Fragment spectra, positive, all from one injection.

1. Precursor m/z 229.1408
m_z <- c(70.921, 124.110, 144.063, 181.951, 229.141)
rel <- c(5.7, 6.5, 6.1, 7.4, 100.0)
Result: Composition C10H22NaO4+; not identified further. Another ion of the same compound would help confirm this. Retention 4.4 min.

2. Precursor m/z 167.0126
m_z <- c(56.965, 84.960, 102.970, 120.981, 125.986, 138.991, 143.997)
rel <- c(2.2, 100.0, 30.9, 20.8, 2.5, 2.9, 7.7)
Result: Likely inorganic or metal-containing ion. (p = 0.80). Retention 4.3 min.

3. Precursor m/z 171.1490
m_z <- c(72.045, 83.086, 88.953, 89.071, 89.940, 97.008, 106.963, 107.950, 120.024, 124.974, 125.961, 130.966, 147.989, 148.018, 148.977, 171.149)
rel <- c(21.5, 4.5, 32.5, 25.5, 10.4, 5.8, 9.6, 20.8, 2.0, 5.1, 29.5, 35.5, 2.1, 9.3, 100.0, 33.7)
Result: Best ion formula, uncertain: C9H19N2O+. A better scan would help confirm this. Much of the strong signal is not assigned to this ion. Retention 4.3 min.

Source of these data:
MS platform: Q Exactive
Sample metadata: run type: blank; method: Luna 1.6 um C18 Polar
Dataset: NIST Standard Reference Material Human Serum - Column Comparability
